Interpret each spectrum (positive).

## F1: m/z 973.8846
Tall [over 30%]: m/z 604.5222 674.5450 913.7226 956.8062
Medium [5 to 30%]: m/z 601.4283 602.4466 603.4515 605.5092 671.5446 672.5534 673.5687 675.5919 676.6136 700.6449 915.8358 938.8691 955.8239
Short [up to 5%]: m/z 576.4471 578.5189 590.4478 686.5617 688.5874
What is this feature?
Tentative composition C61H117N2O6+. This ion alone may not settle the call. RT 1732 s.

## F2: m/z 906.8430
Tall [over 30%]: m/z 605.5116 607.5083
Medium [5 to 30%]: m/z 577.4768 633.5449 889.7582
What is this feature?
Tentative composition C57H112NO6+. Much of the strong signal is not assigned to this ion. RT 1733 s.

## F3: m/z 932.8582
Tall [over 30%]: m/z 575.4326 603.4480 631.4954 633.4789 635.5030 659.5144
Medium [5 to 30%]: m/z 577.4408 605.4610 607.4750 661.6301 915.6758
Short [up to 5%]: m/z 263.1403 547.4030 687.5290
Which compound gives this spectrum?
Tentative composition C59H114NO6+. Much of the strong signal is not assigned to this ion. RT 1733 s.

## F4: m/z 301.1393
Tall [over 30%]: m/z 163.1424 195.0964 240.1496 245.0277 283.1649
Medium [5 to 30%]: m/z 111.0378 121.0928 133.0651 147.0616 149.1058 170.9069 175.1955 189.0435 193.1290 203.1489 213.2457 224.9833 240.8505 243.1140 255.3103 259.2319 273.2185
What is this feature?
Tentative composition C16H22NaO4+. This scan alone may not settle the call. RT 1736 s.

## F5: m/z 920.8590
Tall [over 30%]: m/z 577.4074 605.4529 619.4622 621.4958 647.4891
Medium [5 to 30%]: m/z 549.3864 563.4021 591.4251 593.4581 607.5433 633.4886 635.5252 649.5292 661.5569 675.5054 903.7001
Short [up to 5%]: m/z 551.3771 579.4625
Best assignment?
Tentative composition C58H114NO6+. Much of the strong signal is not assigned to this ion. RT 1741 s.

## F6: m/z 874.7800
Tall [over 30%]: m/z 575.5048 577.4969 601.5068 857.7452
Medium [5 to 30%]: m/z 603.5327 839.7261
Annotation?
Ion formula C55H104NO6+; adduct and structure open. RT 1753 s.

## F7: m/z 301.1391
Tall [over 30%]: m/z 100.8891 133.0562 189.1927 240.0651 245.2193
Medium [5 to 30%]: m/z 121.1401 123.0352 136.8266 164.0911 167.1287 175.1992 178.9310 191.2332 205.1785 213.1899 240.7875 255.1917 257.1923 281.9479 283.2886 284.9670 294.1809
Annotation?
Tentative composition C16H22NaO4+. This scan alone may not settle the call. RT 1759 s.

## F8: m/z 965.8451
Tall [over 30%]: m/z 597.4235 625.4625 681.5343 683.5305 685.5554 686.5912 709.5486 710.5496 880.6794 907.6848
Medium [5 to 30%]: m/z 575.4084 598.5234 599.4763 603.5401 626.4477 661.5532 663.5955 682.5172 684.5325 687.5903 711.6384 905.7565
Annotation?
Ion formula C61H114NaO6+; adduct and structure open. This scan alone may not settle the call. RT 1761 s.

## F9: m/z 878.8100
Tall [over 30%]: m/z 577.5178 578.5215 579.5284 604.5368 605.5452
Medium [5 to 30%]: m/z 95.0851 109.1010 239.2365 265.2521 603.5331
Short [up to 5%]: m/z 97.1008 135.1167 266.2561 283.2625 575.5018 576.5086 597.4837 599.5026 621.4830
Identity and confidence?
Ion formula C55H108NO6+; adduct and structure open. This scan alone may not settle the call. RT 1767 s.

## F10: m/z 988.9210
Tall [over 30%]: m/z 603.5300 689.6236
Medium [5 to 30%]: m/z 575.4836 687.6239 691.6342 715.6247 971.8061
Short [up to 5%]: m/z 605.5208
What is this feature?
Ion formula C63H122NO6+; adduct and structure open. Much of the strong signal is not assigned to this ion. RT 1783 s.

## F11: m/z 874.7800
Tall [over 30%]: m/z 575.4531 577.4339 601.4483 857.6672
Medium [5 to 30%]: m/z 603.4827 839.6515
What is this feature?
Tentative composition C55H104NO6+. Much of the strong signal is not assigned to this ion. RT 1797 s.

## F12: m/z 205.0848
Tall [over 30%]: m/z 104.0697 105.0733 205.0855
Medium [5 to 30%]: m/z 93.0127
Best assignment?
Tentative composition C12H13O3+. This scan alone may not settle the call. RT 1800 s.

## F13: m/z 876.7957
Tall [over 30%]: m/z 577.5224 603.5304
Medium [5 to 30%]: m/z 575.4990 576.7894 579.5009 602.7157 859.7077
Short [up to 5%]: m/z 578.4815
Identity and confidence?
Ion formula C55H106NO6+; adduct and structure open. RT 1805 s.

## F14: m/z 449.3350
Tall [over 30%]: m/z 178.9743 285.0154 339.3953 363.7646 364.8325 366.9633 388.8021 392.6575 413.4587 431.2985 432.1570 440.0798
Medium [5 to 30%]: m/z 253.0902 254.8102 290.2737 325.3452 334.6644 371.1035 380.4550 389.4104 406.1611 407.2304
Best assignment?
Tentative composition C26H45N2O4+. This scan alone may not settle the call. Much of the strong signal is not assigned to this ion. RT 1865 s.

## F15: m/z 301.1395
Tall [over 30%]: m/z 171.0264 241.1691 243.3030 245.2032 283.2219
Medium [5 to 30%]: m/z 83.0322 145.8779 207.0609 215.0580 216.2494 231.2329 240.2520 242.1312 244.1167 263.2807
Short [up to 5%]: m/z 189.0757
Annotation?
Tentative composition C16H22NaO4+. This scan alone may not settle the call. RT 1892 s.

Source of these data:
Organism: Homo sapiens
Instrument: LTQ Velos ETD
Sample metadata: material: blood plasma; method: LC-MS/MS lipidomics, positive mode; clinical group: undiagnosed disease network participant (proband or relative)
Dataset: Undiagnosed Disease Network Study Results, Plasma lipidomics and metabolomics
